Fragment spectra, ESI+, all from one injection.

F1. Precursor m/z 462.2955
  308.2942 | 100 C20H38NO+
  290.2838 | 88 C20H36N+
  462.2972 | 60 C23H45NO6P+ (precursor)
  444.2864 | 42 C23H43NO5P+ loss of H2O
  95.0855 | 41 C7H11+
  81.0701 | 39 C6H9+
  165.0911 | 34 C10H13O2+
  67.0546 | 23 C5H7+
  109.1013 | 23 C8H13+
  69.0703 | 20 C5H9+
Identity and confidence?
Probably LPE O-18:3, C23H44NO6P, as [M+H]+. RT = 5.1 min

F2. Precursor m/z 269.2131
  155.1067 | 100 C9H15O2+
  213.1275 | 96
  227.1434 | 75
  171.0805 | 63
  81.0701 | 55 C6H9+
  95.0856 | 46 C7H11+
  251.2006 | 42 C16H27O2+ loss of H2O
  125.0961 | 34 C8H13O+
  109.1012 | 29 C8H13+
  209.1330 | 29
What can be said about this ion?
Tentatively the lipid FA 16:2;O (C16H28O3, [M+H]+). RT = 5.1 min

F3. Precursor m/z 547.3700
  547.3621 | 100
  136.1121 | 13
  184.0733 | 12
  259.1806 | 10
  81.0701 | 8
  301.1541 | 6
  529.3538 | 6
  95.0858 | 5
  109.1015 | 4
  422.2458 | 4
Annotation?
Small ions: 136.1121 C9H14N+, 109.1015 C8H13+, 95.0858 C7H11+, 81.0701 C6H9+. RT = 5.0 min

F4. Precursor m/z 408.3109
  355.2635 | 100 C24H35O2+ loss of 2 H2O + NH3
  337.2525 | 43 C24H33O+ loss of H9NO3
  373.2740 | 35 C24H37O3+ loss of H2O + NH3
  319.2420 | 10 C24H31+ loss of H11NO4
  356.2665 | 8
  213.1639 | 8 C16H21+
  408.3116 | 6 C24H42NO4+ (precursor)
  159.1170 | 5 C12H15+
  107.0856 | 4 C8H11+
  121.1012 | 4
Which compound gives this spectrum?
[M+NH4]+ of C24H38O4; a weak lead is 7alpha-hydroxy-3-oxo-5beta-cholan-24-oate, CC(CCC(=O)O)C1CCC2C3C(O)CC4CC(=O)CCC4(C)C3CCC12C or something close to it. RT = 5.0 min.
Structure candidates for C24H38O4 [M+NH4]+, most likely first: Apocholic acid, CC(CCC(=O)O)C1CCC2=C3CCC4CC(O)CCC4(C)C3CC(O)C21C: 30% | 7alpha-hydroxy-3-oxo-5beta-cholan-24-oate, CC(CCC(=O)O)C1CCC2C3C(O)CC4CC(=O)CCC4(C)C3CCC12C: 12% | none of these: 58%

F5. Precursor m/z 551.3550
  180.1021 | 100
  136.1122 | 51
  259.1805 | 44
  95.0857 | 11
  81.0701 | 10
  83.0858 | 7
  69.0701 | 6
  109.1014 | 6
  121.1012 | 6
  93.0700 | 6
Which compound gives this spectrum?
Small ions: 136.1122 C9H14N+, 109.1014 C8H13+, 95.0857 C7H11+, 93.0700 C7H9+, 83.0858 C6H11+, 81.0701 C6H9+, 69.0701 C5H9+. RT = 5.0 min

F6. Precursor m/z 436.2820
  264.2684 | 100 C18H34N+
  282.2787 | 83 C18H36NO+
  436.2823 | 50 C21H43NO6P+ (precursor)
  418.2718 | 43 C21H41NO5P+ loss of H2O
  95.0856 | 25 C7H11+
  81.0701 | 20 C6H9+
  109.1012 | 17 C8H13+
  67.0546 | 13 C5H7+
  362.2460 | 11 C18H37NO4P+ loss of C3H6O2
  69.0702 | 11 C5H9+
Annotation?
Probably LPE O-16:2, C21H42NO6P, as [M+H]+. RT = 5.0 min

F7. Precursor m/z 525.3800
  339.2899 | 100 C21H39O3+
  95.0855 | 72 C7H11+
  81.0701 | 70 C6H9+
  88.0394 | 50
  340.2932 | 48
  69.0703 | 43 C5H9+
  109.1012 | 38 C8H13+
  121.1012 | 36
  67.0546 | 34 C5H7+
  83.0857 | 34 C6H11+
Identity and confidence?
Ion formula probably C30H53O7+. Another ion of the same compound would help confirm this. RT = 5.1 min

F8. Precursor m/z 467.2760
  155.0105 | 100 C3H8O5P+
  98.9842 | 55 H4O4P+
  325.2736 | 31 C20H37O3+
  173.0211 | 25 C3H10O6P+
  104.1070 | 21
  95.0856 | 19 C7H11+
  81.0701 | 16 C6H9+
  326.2766 | 14
  313.2731 | 14 C19H37O3+
  109.1012 | 12 C8H13+
Best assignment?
C22H44O8P+; most likely C22H43O8P as [M+H]+. No structure assigned. RT = 5.0 min

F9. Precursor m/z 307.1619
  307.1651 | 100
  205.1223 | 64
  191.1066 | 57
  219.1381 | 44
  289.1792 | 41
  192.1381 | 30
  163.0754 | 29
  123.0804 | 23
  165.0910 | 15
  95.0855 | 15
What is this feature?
Small ions: 95.0855 C7H11+. RT = 5.1 min

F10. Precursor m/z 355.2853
  315.1953 | 100
  187.1118 | 90 C13H15O+
  81.0701 | 22 C6H9+
  95.0856 | 21 C7H11+
  109.1012 | 14 C8H13+
  67.0546 | 12 C5H7+
  245.2264 | 12 C18H29+
  263.2367 | 9 C18H31O+ loss of C3H8O3
  121.1012 | 9
  133.1012 | 8 C10H13+
Best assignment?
Composition C21H39O4+; not identified further. RT = 5.1 min

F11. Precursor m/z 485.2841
  313.2731 | 100 C19H37O3+
  57.0704 | 17 C4H9+
  71.0859 | 16 C5H11+
  95.0856 | 13 C7H11+
  85.1013 | 11 C6H13+
  81.0701 | 9 C6H9+
  83.0857 | 8 C6H11+
  109.1012 | 8 C8H13+
  314.2766 | 7
  155.0104 | 6
What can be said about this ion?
Ion formula probably C22H42N2NaO8+. Another ion of the same compound would help confirm this. RT = 5.1 min

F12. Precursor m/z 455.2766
  155.0104 | 100 C3H8O5P+
  98.9842 | 42 H4O4P+
  173.0210 | 14 C3H10O6P+
  229.0472 | 13 C6H14O7P+
  97.1012 | 8 C7H13+
  83.0857 | 7 C6H11+
  69.0702 | 6 C5H9+
  57.0704 | 5 C4H9+
  57.0340 | 5 C3H5O+
  71.0858 | 5 C5H11+
Which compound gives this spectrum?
Tentatively the lipid LPG O-15:1 (C21H43O8P, [M+H]+). RT = 5.1 min

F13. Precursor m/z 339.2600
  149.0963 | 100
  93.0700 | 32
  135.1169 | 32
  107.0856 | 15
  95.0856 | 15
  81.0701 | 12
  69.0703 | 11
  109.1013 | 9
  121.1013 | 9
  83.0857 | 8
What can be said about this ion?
Small ions: 135.1169 C10H15+, 109.1013 C8H13+, 107.0856 C8H11+, 95.0856 C7H11+, 93.0700 C7H9+, 83.0857 C6H11+, 81.0701 C6H9+, 69.0703 C5H9+. RT = 5.2 min

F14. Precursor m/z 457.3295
  165.0912 | 100 C10H13O2+
  149.0963 | 66 C10H13O+
  205.1224 | 18 C13H17O2+
  95.0856 | 18 C7H11+
  81.0701 | 16 C6H9+
  121.1013 | 16
  109.1012 | 15 C8H13+
  107.0856 | 12 C8H11+
  203.1067 | 10 C13H15O2+
  125.0962 | 10 C8H13O+
Annotation?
Ion formula probably C29H45O4+. RT = 5.2 min.
Structure candidates for C29H44O4 [M+H]+, most likely first: CC(=CCCC(C)=CCCC1(C)CCc2c(C)c(O)c(C)c(C)c2O1)CCC=C(CO)CO: 29% | CC1CCCC2(C)CCC3(C)C(=CC(=O)C4C5(C)CCC(O)C(C)(C(=O)O)C5CCC43C)C12: 10% | none of these: 61%

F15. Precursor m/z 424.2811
  252.2685 | 100 C17H34N+
  149.0962 | 50 C10H13O+
  270.2789 | 45 C17H36NO+
  189.1274 | 23 C13H17O+
  424.2814 | 22 C20H43NO6P+ (precursor)
  406.2716 | 18 C20H41NO5P+ loss of H2O
  84.0809 | 11 C5H10N+
  150.0995 | 8
  155.0104 | 8 C3H8O5P+
  253.2720 | 6
Identity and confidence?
Probably LPE O-15:1, C20H42NO6P, as [M+H]+. RT = 5.0 min

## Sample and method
Source: Homo sapiens
Acquired on: Q Exactive
Run details: material: feces; clinical group: healthy; method: C18 positive ESI, Q Exactive; extract: ethanol-water (9:1)
Project: Amerindians UrbanizationGradient
Tags: feces, urine, skin, urban
